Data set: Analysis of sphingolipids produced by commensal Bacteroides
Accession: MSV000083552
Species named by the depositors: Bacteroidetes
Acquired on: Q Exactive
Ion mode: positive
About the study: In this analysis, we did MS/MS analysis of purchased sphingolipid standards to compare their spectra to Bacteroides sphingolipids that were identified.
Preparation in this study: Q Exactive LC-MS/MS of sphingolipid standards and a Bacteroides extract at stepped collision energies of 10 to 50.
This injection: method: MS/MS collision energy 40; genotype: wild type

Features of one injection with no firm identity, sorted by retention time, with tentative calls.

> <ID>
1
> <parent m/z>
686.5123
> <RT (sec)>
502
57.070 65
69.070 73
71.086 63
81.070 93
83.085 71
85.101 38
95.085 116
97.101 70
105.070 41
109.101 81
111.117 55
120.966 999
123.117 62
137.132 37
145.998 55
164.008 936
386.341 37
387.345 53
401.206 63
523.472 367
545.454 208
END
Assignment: Small ions: 123.117 C9H15+, 111.117 C8H15+, 109.101 C8H13+, 97.101 C7H13+, 95.085 C7H11+, 83.085 C6H11+, 81.070 C6H9+, 71.086 C5H11+, 69.070 C5H9+, 57.070 C4H9+.

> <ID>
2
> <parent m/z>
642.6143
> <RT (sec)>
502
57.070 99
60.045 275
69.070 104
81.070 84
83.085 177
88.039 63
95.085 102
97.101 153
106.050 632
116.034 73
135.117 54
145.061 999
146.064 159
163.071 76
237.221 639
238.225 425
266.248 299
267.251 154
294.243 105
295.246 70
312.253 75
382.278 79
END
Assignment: Small ions: 145.061 C5H9N2O3+, 135.117 C10H15+, 116.034 C4H6NO3+, 106.050 C3H8NO3+, 97.101 C7H13+, 95.085 C7H11+, 88.039 C3H6NO2+, 83.085 C6H11+, 81.070 C6H9+, 69.070 C5H9+, 60.045 C2H6NO+, 57.070 C4H9+.

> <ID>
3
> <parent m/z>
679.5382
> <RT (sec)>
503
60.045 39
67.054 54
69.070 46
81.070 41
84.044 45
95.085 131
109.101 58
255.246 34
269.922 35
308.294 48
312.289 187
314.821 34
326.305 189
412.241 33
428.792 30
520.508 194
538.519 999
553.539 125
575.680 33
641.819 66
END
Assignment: A weak lead: PE-Cer 34:0;O3, C36H75N2O7P, [M+H]+.
Peaks:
  m/z 538.519 C34H68NO3+
  m/z 520.508 C34H66NO2+
  m/z 326.305 C20H40NO2+
  m/z 312.289 C19H38NO2+
  m/z 308.294 C20H38NO+
  m/z 109.101 C8H13+
  m/z 95.085 C7H11+
  m/z 84.044 C4H6NO+
  m/z 81.070 C6H9+
  m/z 69.070 C5H9+
  m/z 67.054 C5H7+

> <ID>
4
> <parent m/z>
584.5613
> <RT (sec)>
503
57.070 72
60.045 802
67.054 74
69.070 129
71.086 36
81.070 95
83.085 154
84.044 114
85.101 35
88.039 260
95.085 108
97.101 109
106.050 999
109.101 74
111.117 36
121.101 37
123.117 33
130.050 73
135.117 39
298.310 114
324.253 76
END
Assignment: The ion is C36H74NO4+. This scan alone may not settle the call.
Peaks:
  m/z 298.310 C19H40NO+
  m/z 130.050 C5H8NO3+
  m/z 109.101 C8H13+
  m/z 106.050 C3H8NO3+
  m/z 97.101 C7H13+
  m/z 95.085 C7H11+
  m/z 88.039 C3H6NO2+
  m/z 84.044 C4H6NO+
  m/z 83.085 C6H11+
  m/z 81.070 C6H9+
  m/z 69.070 C5H9+
  m/z 67.054 C5H7+
  m/z 60.045 C2H6NO+
  m/z 57.070 C4H9+

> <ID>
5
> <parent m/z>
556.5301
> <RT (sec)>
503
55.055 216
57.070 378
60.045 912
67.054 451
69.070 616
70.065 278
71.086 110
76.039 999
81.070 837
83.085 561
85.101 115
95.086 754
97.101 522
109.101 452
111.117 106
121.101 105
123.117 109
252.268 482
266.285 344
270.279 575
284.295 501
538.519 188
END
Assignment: Ion C34H70NO4+, likely [M+H]+ of C34H69NO4; structure open.
Peaks:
  m/z 538.519 C34H68NO3+ (H2O lost)
  m/z 284.295 C18H38NO+
  m/z 270.279 C17H36NO+
  m/z 266.285 C18H36N+
  m/z 252.268 C17H34N+
  m/z 123.117 C9H15+
  m/z 121.101 C9H13+
  m/z 111.117 C8H15+
  m/z 109.101 C8H13+
  m/z 97.101 C7H13+
  m/z 95.086 C7H11+
  m/z 85.101 C6H13+
  m/z 83.085 C6H11+
  m/z 81.070 C6H9+
  m/z 76.039 C2H6NO2+
  m/z 71.086 C5H11+
  m/z 70.065 C4H8N+
  m/z 69.070 C5H9+
  m/z 67.054 C5H7+
  m/z 60.045 C2H6NO+
  m/z 57.070 C4H9+
  m/z 55.055 C4H7+

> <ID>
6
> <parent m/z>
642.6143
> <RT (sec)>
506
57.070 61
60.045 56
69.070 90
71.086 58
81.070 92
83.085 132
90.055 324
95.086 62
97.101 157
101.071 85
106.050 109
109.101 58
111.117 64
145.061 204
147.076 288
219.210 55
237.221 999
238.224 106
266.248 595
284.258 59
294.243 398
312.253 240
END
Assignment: Small ions: 147.076 C5H11N2O3+, 145.061 C5H9N2O3+, 111.117 C8H15+, 109.101 C8H13+, 106.050 C3H8NO3+, 101.071 C4H9N2O+, 97.101 C7H13+, 95.086 C7H11+, 90.055 C3H8NO2+, 83.085 C6H11+, 81.070 C6H9+, 71.086 C5H11+, 69.070 C5H9+, 60.045 C2H6NO+, 57.070 C4H9+.

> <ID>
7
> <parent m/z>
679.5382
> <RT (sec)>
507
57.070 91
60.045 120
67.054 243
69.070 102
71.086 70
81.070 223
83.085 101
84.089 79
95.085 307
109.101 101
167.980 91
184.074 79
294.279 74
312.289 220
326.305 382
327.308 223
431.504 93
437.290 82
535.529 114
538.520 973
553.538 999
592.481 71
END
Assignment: Ion formula probably C36H76N2O7P+.
Peaks:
  m/z 538.520 C34H68NO3+
  m/z 326.305 C20H40NO2+
  m/z 312.289 C19H38NO2+
  m/z 294.279 C19H36NO+
  m/z 184.074 C5H15NO4P+
  m/z 109.101 C8H13+
  m/z 95.085 C7H11+
  m/z 83.085 C6H11+
  m/z 81.070 C6H9+
  m/z 71.086 C5H11+
  m/z 69.070 C5H9+
  m/z 67.054 C5H7+
  m/z 60.045 C2H6NO+
  m/z 57.070 C4H9+

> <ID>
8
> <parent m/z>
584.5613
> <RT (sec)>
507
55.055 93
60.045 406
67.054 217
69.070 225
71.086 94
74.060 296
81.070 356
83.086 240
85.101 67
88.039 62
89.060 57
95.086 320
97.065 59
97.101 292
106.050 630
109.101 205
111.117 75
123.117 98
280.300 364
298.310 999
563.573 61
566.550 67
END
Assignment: Ion C36H74NO4+, likely [M+H]+ of C36H73NO4; structure open.
Peaks:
  m/z 566.550 C36H72NO3+ (H2O lost)
  m/z 298.310 C19H40NO+
  m/z 280.300 C19H38N+
  m/z 123.117 C9H15+
  m/z 111.117 C8H15+
  m/z 109.101 C8H13+
  m/z 106.050 C3H8NO3+
  m/z 97.101 C7H13+
  m/z 97.065 C6H9O+
  m/z 95.086 C7H11+
  m/z 88.039 C3H6NO2+
  m/z 85.101 C6H13+
  m/z 83.086 C6H11+
  m/z 81.070 C6H9+
  m/z 74.060 C3H8NO+
  m/z 71.086 C5H11+
  m/z 69.070 C5H9+
  m/z 67.054 C5H7+
  m/z 60.045 C2H6NO+
  m/z 55.055 C4H7+

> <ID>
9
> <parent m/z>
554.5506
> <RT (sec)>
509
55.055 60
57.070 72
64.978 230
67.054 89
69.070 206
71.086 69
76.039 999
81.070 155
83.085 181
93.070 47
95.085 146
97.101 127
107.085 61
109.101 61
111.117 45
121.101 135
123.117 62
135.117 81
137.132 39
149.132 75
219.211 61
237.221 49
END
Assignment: The ion is C35H72NO3+. This scan alone may not settle the call.
Peaks:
  m/z 237.221 C16H29O+
  m/z 219.211 C16H27+
  m/z 149.132 C11H17+
  m/z 135.117 C10H15+
  m/z 123.117 C9H15+
  m/z 121.101 C9H13+
  m/z 111.117 C8H15+
  m/z 109.101 C8H13+
  m/z 107.085 C8H11+
  m/z 97.101 C7H13+
  m/z 95.085 C7H11+
  m/z 93.070 C7H9+
  m/z 83.085 C6H11+
  m/z 81.070 C6H9+
  m/z 76.039 C2H6NO2+
  m/z 71.086 C5H11+
  m/z 69.070 C5H9+
  m/z 67.054 C5H7+
  m/z 57.070 C4H9+
  m/z 55.055 C4H7+

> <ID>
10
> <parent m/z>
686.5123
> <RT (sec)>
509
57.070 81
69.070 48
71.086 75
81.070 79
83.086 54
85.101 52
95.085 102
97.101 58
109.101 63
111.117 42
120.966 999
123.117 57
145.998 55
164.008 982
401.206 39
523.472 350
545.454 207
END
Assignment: Small ions: 123.117 C9H15+, 109.101 C8H13+, 97.101 C7H13+, 95.085 C7H11+, 85.101 C6H13+, 83.086 C6H11+, 81.070 C6H9+, 71.086 C5H11+, 57.070 C4H9+.

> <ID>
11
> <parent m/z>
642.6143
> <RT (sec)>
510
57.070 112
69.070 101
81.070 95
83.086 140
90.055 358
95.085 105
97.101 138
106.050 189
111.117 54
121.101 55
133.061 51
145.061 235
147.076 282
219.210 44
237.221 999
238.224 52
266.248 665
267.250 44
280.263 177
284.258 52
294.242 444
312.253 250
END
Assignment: Small ions: 147.076 C5H11N2O3+, 145.061 C5H9N2O3+, 121.101 C9H13+, 111.117 C8H15+, 106.050 C3H8NO3+, 97.101 C7H13+, 95.085 C7H11+, 90.055 C3H8NO2+, 83.086 C6H11+, 81.070 C6H9+, 69.070 C5H9+, 57.070 C4H9+. Formula candidates: C38H80N3O4+, score 0.09.

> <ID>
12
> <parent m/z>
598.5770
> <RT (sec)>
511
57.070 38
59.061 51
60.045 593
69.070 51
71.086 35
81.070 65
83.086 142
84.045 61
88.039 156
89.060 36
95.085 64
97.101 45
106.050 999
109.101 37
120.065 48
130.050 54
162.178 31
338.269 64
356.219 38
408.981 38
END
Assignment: Formula candidates: C37H76NO4+, score 0.89. Under C37H76NO4+: main product ions: 97.101 C7H13+, 95.085 C7H11+, 83.086 C6H11+, 81.070 C6H9+, 69.070 C5H9+.

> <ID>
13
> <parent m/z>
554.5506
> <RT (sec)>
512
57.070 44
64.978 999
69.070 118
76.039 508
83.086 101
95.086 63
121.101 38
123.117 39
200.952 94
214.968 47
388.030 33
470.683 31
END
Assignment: The ion is C35H72NO3+. This scan alone may not settle the call. Some main peaks are unassigned, so the spectrum may be mixed.

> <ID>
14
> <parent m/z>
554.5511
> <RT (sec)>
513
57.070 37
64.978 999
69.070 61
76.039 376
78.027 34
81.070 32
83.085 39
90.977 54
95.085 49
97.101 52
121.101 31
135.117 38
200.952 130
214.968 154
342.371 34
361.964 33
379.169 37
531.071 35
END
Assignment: The ion is C35H72NO3+. This scan alone may not settle the call. Some main peaks are unassigned, so the spectrum may be mixed.

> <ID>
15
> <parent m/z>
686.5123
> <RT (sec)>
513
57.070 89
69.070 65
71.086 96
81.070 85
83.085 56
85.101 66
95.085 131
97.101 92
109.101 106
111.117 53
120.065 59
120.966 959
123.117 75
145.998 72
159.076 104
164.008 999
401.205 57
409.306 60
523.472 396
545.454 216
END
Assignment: Small ions: 159.076 C6H11N2O3+, 123.117 C9H15+, 120.065 C4H10NO3+, 111.117 C8H15+, 109.101 C8H13+, 97.101 C7H13+, 95.085 C7H11+, 85.101 C6H13+, 83.085 C6H11+, 81.070 C6H9+, 71.086 C5H11+, 69.070 C5H9+, 57.070 C4H9+.

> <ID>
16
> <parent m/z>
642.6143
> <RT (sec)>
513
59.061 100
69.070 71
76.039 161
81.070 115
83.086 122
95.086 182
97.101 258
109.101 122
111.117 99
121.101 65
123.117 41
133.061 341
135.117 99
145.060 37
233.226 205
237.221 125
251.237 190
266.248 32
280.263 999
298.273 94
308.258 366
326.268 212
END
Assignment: Small ions: 135.117 C10H15+, 121.101 C9H13+, 111.117 C8H15+, 109.101 C8H13+, 97.101 C7H13+, 95.086 C7H11+, 83.086 C6H11+, 81.070 C6H9+, 76.039 C2H6NO2+, 69.070 C5H9+, 59.061 C2H7N2+. Formula candidates: C38H80N3O4+, score 0.09.

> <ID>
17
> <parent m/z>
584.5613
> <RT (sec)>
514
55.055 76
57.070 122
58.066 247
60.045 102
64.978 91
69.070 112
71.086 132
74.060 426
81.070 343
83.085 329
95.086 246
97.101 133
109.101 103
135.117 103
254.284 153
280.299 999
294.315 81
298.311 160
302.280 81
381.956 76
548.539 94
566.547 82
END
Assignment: Ion C36H74NO4+, likely [M+H]+ of C36H73NO4; structure open.
Peaks:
  m/z 548.539 C36H70NO2+ (2 H2O lost)
  m/z 298.311 C19H40NO+
  m/z 294.315 C20H40N+
  m/z 280.299 C19H38N+
  m/z 254.284 C17H36N+
  m/z 135.117 C10H15+
  m/z 109.101 C8H13+
  m/z 97.101 C7H13+
  m/z 95.086 C7H11+
  m/z 83.085 C6H11+
  m/z 81.070 C6H9+
  m/z 74.060 C3H8NO+
  m/z 71.086 C5H11+
  m/z 69.070 C5H9+
  m/z 60.045 C2H6NO+
  m/z 58.066 C3H8N+
  m/z 57.070 C4H9+
  m/z 55.055 C4H7+

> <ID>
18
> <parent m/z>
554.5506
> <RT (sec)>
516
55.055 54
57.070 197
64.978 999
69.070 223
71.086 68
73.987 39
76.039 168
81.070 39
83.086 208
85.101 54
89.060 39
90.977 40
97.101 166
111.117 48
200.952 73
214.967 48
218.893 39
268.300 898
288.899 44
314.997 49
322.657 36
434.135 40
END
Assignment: Ion C35H72NO3+, likely [M+H]+ of C35H71NO3; structure open.
Peaks:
  m/z 268.300 C18H38N+
  m/z 111.117 C8H15+
  m/z 97.101 C7H13+
  m/z 85.101 C6H13+
  m/z 83.086 C6H11+
  m/z 76.039 C2H6NO2+
  m/z 71.086 C5H11+
  m/z 69.070 C5H9+
  m/z 57.070 C4H9+
  m/z 55.055 C4H7+

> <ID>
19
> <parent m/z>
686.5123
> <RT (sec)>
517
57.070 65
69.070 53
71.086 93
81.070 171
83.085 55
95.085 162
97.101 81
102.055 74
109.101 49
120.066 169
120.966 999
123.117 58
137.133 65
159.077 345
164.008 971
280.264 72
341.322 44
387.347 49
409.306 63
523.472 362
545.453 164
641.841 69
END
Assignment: Small ions: 159.077 C6H11N2O3+, 137.133 C10H17+, 123.117 C9H15+, 120.066 C4H10NO3+, 102.055 C4H8NO2+, 97.101 C7H13+, 95.085 C7H11+, 83.085 C6H11+, 81.070 C6H9+, 71.086 C5H11+, 69.070 C5H9+, 57.070 C4H9+.

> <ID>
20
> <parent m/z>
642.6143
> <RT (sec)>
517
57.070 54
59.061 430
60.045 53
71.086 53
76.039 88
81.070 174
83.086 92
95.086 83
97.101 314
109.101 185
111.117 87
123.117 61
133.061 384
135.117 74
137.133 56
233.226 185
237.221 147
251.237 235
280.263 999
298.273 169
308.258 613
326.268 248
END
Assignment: Small ions: 135.117 C10H15+, 123.117 C9H15+, 111.117 C8H15+, 109.101 C8H13+, 97.101 C7H13+, 95.086 C7H11+, 83.086 C6H11+, 81.070 C6H9+, 76.039 C2H6NO2+, 71.086 C5H11+, 60.045 C2H6NO+, 59.061 C2H7N2+, 57.070 C4H9+.

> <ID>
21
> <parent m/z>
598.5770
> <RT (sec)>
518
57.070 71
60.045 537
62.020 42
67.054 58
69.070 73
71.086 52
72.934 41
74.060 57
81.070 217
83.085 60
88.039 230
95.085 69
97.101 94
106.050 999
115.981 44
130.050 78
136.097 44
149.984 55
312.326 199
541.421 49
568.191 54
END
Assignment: Formula candidates: C37H76NO4+, score 0.88. Under C37H76NO4+: fragment formulas: 312.326 C20H42NO+, 97.101 C7H13+, 95.085 C7H11+, 83.085 C6H11+, 81.070 C6H9+, 71.086 C5H11+, 69.070 C5H9+, 67.054 C5H7+, 57.070 C4H9+.

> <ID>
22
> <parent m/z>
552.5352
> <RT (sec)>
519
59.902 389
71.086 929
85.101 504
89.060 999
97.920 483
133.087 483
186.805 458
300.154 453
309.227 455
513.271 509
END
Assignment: Ion formula probably C35H70NO3+.
Peaks:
  m/z 85.101 C6H13+
  m/z 71.086 C5H11+
